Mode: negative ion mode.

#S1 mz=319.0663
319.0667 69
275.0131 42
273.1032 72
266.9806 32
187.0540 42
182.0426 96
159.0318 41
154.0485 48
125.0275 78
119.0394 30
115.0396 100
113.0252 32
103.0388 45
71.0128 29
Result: Best ion formula, uncertain: C12H15O10-. This scan alone may not settle the call. RT = 1.6 min Collision energy 15.

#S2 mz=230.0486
230.0464 16
187.1085 11
165.0411 13
158.0603 10
152.0696 25
150.0928 100 C9H12NO- (SO3 lost)
145.0974 9
134.0608 20 C8H8NO- (CH4O3S lost)
109.0512 12 C3H9O4-
108.0473 14
108.0197 13
106.0441 24
103.0560 8 C8H7-
84.0480 15
Result: Ion C9H12NO4S-, likely [M-H]- of C9H13NO4S; structure open. Likely class: Organic sulfuric acids and derivatives. This scan alone may not settle the call. Confidence 0.82. RT = 1.6 min Collision energy 15.
Chance of each structure for C9H13NO4S [M-H]-: 0.10 CN(C)Cc1cccc(OS(=O)(=O)O)c1 (in silico) | 0.90 something else

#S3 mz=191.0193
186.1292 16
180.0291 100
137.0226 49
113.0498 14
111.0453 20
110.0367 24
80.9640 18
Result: Best ion formula, uncertain: C6H7O7-. This scan alone may not settle the call. Some main peaks are unassigned, so the spectrum may be mixed. RT = 1.6 min Collision energy 15.

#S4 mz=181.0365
181.0364 100 C6H5N4O3- (precursor)
179.1122 3
139.0347 4
138.0618 3
138.0570 10
138.0308 50 C5H4N3O2- (HNCO lost)
124.0171 7
122.0227 11
111.8840 4
110.0360 4 C4H4N3O- (C2HNO2 lost)
108.0465 16
96.0194 8 C3H2N3O- (C3H3NO2 lost)
83.0252 18 C3H3N2O- (C3H2N2O2 lost)
69.0102 8 C2HN2O-
Result: Tentatively 1-methyluric acid, Cn1c(=O)[nH]c2[nH]c(=O)[nH]c2c1=O (C6H6N4O3, [M-H]-). Likely class: Imidazopyrimidines. Confidence 0.62. RT = 1.7 min Collision energy 15.
Chance of each structure for C6H6N4O3 [M-H]-: 0.62 1-methyluric acid, Cn1c(=O)[nH]c2[nH]c(=O)[nH]c2c1=O | 0.38 something else

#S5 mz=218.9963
218.9963 26 C7H7O6S- (precursor)
178.0340 9
157.0746 41
142.0203 12
139.0448 17
139.0394 70 C7H7O3- (SO3 lost)
126.0205 10
125.0169 35
124.0173 100
124.0109 17
123.0082 27
121.0282 33 C7H5O2- (H2O4S lost)
119.0243 14
94.0328 20
Result: Ion C7H7O6S-, likely [M-H]- of C7H8O6S; structure open. Likely class: Organic sulfuric acids and derivatives. This scan alone may not settle the call. Confidence 0.92. RT = 1.7 min Collision energy 15.
Chance of each structure for C7H8O6S [M-H]-: 0.08 Methylpyrogallol sulfate 1, COc1cccc(O)c1OS(=O)(=O)O | 0.06 Methylpyrogallol sulfate 2, COc1cccc(OS(=O)(=O)O)c1O | 0.03 2-methylpyrogallol sulfate, COc1c(O)cccc1OS(=O)(=O)O | 0.83 something else

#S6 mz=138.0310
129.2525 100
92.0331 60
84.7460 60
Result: Composition C5H4N3O2-; not identified further. Possibly formed in the source. Some main peaks are unassigned, so the spectrum may be mixed. RT = 1.7 min Collision energy 15.

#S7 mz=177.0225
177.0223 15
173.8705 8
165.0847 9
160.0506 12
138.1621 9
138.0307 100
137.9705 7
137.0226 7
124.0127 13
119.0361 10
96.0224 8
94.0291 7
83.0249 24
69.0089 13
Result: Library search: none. No formula scored well. RT = 1.7 min Collision energy 15.

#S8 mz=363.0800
285.0588 25 C8H9N6O6- (C4H2N2 lost)
219.9381 25
203.0000 33
197.0665 28
197.0604 25
188.9851 100
165.0416 30
164.0560 58
145.0136 30 C5H5O5-
142.0878 22
119.0358 32
110.0309 24
109.0286 74 C6H5O2-
106.0277 30
Result: Composition C12H11N8O6-; not identified further. This scan alone may not settle the call. Confidence 0.96. RT = 1.8 min Collision energy 15.
Chance of each structure for C6H6N4O3 [2M-H]-: 0.30 1-methyluric acid, Cn1c(=O)[nH]c2[nH]c(=O)[nH]c2c1=O | 0.08 3-methyluric acid, Cn1c(=O)[nH]c(=O)c2[nH]c(=O)[nH]c21 | 0.05 9-Methyluric acid, Cn1c(=O)[nH]c2c(=O)[nH]c(=O)[nH]c21 | 0.03 7-Methyluric acid, Cn1c(=O)[nH]c2[nH]c(=O)[nH]c(=O)c21 | 0.54 something else

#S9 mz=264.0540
264.0540 100 C9H14NO6S- (precursor)
197.0683 31
189.8692 32
180.0122 80 C8H6NO2S- (CH8O4 lost)
167.0447 36
164.0337 35
151.0379 18
151.0244 26 C4H7O6-
137.0217 28
130.9280 17
126.0042 26 CH4NO6-
125.0069 28 C6H5OS-
124.0076 86 C2H6NO3S-
79.9578 20
Result: Best ion formula, uncertain: C9H14NO6S-. The call may need more than this one scan. Confidence 0.62. RT = 1.8 min Collision energy 15.

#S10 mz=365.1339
246.0960 17
245.0922 100 C13H13N2O3-
217.0984 26 C12H13N2O2-
201.1029 27 C12H13N2O-
199.0881 13 C12H11N2O-
183.0911 26
182.0609 14 C12H8NO-
173.1089 13 C11H13N2-
171.0921 17 C11H11N2-
158.0620 34 C10H8NO-
156.0822 28 C11H10N-
142.0663 15 C10H8N-
130.0663 65 C9H8N-
116.0503 16 C8H6N-
Result: Likely Tryptophan 2-C-mannoside, NC(Cc1c(C2OC(CO)C(O)C(O)C2O)[nH]c2ccccc12)C(=O)O or a close isomer (C17H22N2O7, [M-H]-). Confidence 0.74. RT = 1.9 min Collision energy 15.
Chance of each structure for C17H22N2O7 [M-H]-: 0.08 Tryptophan 2-C-mannoside, NC(Cc1c(C2OC(CO)C(O)C(O)C2O)[nH]c2ccccc12)C(=O)O | 0.04 O=C(O)C1Cc2c([nH]c3ccccc23)C(C(O)C(O)C(O)C(O)CO)N1 | 0.88 something else

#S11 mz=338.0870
338.0858 5 C15H16NO8- (precursor)
171.0130 6
163.0583 6
162.0556 100 C9H8NO2-
161.0505 5
155.9879 8
148.0363 10
147.0327 55
146.0256 5
134.0611 18 C8H8NO-
126.0026 5
119.0500 6 C8H7O-
113.0246 8 C5H5O3-
85.0294 5 C4H5O2-
Result: Ion C15H16NO8-, likely [M-H]- of C15H17NO8; structure open. Confidence 0.75. RT = 1.9 min Collision energy 15.
Chance of each structure for C15H17NO8 [M-H]-: 0.14 CC1C(=O)Nc2ccc(OC3OC(C(=O)O)C(O)C(O)C3O)cc21 (in silico) | 0.86 something else

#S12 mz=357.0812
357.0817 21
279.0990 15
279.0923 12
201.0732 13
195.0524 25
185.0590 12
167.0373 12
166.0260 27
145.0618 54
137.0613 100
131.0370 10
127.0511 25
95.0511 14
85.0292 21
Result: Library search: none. No formula scored well. RT = 1.9 min Collision energy 15.

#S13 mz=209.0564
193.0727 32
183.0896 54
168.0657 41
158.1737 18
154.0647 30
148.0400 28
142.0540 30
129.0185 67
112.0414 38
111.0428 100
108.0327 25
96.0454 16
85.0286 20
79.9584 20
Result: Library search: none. No formula scored well. RT = 1.9 min Collision energy 15.

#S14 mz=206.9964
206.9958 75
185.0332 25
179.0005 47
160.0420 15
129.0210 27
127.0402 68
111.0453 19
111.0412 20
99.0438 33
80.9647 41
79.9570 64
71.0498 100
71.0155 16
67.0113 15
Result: Composition C6H7O6S-; not identified further. RT = 1.9 min Collision energy 15.

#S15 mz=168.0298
154.0142 30 C6H4NO4- (CH2 lost)
124.0391 25 C6H6NO2- (CO2 lost)
108.0243 52
100.0437 100
100.0052 33 C3H2NO3- (C4H4O lost)
96.0442 23 C5H6NO- (C2O3 lost)
95.0140 62 C5H3O2- (C2H3NO2 lost)
95.0104 31
82.0297 49 C4H4NO- (C3H2O3 lost)
68.0496 27 C4H6N- (C3O4 lost)
67.0184 51 C4H3O-
Result: Ion C7H6NO4-, likely [M-H]- of C7H7NO4; structure open. Confidence 0.95. RT = 2.0 min Collision energy 15.
Chance of each structure for C7H7NO4 [M-H]-: 0.22 N-(2-furoyl)glycine, O=C(O)CNC(=O)c1ccco1 | 0.06 4,7-dioxo-1-azabicyclo[3.2.0]heptane-2-carboxylic acid, O=C(O)C1CC(=O)C2CC(=O)N12 | 0.04 Didox, O=C(NO)c1ccc(O)c(O)c1 | 0.68 something else

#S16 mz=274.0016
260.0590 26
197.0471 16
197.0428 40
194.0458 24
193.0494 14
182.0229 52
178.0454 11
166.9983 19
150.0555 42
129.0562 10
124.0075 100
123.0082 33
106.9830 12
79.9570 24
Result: Composition C9H8NO7S-; not identified further. RT = 2.0 min Collision energy 15.

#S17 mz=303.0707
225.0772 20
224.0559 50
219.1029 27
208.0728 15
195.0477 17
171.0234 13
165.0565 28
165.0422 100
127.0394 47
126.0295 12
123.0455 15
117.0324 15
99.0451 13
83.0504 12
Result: Best ion formula, uncertain: C12H15O9-. This scan alone may not settle the call. Some main peaks are unassigned, so the spectrum may be mixed. RT = 2.0 min Collision energy 15.

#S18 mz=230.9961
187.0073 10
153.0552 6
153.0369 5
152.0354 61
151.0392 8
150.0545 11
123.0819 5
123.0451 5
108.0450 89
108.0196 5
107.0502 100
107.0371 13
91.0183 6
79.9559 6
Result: Ion C8H7O6S-, likely [M-H]- of C8H8O6S; structure open. Some main peaks are unassigned, so the spectrum may be mixed. RT = 2.1 min Collision energy 15.

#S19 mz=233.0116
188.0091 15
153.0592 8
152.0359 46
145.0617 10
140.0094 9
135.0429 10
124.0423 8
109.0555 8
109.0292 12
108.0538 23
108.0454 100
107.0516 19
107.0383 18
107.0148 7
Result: Best ion formula, uncertain: C8H9O6S-. This scan alone may not settle the call. Some main peaks are unassigned, so the spectrum may be mixed. RT = 2.1 min Collision energy 15.

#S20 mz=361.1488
361.1491 100 C16H25O9- (precursor)
343.1393 5 C16H23O8- (H2O lost)
295.7172 3
272.8275 3
181.9906 23
179.0331 7
179.0277 4
157.0505 3 C7H9O4-
123.0452 4 C7H7O2-
121.0298 5 C7H5O2-
113.0240 11 C5H5O3-
109.0651 3 C7H9O-
85.0288 10 C4H5O2-
75.0086 4 C2H3O3-
Result: Best ion formula, uncertain: C16H25O9-. This scan alone may not settle the call. Confidence 0.82. RT = 2.1 min Collision energy 15.

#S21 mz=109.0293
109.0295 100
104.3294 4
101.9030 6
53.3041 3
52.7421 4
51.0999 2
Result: Best ion formula, uncertain: C6H5O2-. Possibly formed in the source. RT = 2.1 min Collision energy 15.

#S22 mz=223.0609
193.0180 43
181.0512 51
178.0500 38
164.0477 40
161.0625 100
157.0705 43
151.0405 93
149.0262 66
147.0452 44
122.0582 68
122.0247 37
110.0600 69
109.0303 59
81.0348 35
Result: Best ion formula, uncertain: C11H11O5-. Some main peaks are unassigned, so the spectrum may be mixed. RT = 2.2 min Collision energy 15.

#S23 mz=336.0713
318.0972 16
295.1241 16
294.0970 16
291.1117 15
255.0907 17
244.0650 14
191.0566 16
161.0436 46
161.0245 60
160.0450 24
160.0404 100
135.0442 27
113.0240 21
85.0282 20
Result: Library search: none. No formula scored well. Neutral losses: C6H8O6 to 160.0404. RT = 2.2 min Collision energy 15.

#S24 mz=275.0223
196.0704 31
195.0659 100 C10H11O4- (SO3 lost)
194.0518 24
193.0510 19 C10H9O4- (H2O3S lost)
179.0295 21
178.0278 17
151.0748 17
150.0622 15
149.0610 17 C9H9O2-
137.0242 15 C7H5O3-
136.0529 32
135.0417 47
134.0380 52
123.0114 13 C3H7O3S-
Result: [M-H]- of C10H12O7S; a weak lead is Dihydro-ferulic acid sulfate, COc1cc(CCC(=O)O)ccc1OS(=O)(=O)O or something close to it. Likely class: Phenylpropanoic acids. Confidence 0.67. RT = 2.2 min Collision energy 15.
Chance of each structure for C10H12O7S [M-H]-: 0.22 Dihydro-ferulic acid sulfate, COc1cc(CCC(=O)O)ccc1OS(=O)(=O)O | 0.09 COc1ccc(CCC(=O)O)cc1OS(=O)(=O)O | 0.69 something else

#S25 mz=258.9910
181.0497 11
180.0657 14
179.0714 11
179.0342 38 C9H7O4- (SO3 lost)
164.0485 10
151.0405 9 C8H7O3-
137.0615 24
136.0497 8
135.0455 100 C8H7O2-
134.0365 15
123.0313 7
122.0357 6
121.0297 11 C7H5O2-
108.0472 8
Result: Best ion formula, uncertain: C9H7O7S-. Confidence 0.81. RT = 2.3 min Collision energy 15.

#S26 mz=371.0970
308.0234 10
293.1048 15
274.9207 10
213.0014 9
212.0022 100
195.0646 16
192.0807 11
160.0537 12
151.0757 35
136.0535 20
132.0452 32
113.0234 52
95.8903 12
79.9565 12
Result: Best ion formula, uncertain: C16H19O10-. RT = 2.4 min Collision energy 15.

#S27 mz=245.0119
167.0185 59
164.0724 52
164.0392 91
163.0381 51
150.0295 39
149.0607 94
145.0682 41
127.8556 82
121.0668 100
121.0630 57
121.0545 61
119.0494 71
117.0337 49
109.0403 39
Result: Best ion formula, uncertain: C9H9O6S-. This scan alone may not settle the call. Some main peaks are unassigned, so the spectrum may be mixed. RT = 2.4 min Collision energy 15.

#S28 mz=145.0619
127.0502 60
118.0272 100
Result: Composition C5H9N2O3-; not identified further. This scan alone may not settle the call. Some main peaks are unassigned, so the spectrum may be mixed. RT = 2.4 min Collision energy 15.

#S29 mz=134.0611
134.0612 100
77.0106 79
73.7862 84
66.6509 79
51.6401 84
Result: Composition C8H8NO-; not identified further. Possibly formed in the source. Some main peaks are unassigned, so the spectrum may be mixed. RT = 2.5 min Collision energy 15.

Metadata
MS platform: Waters SYNAPT G2-S
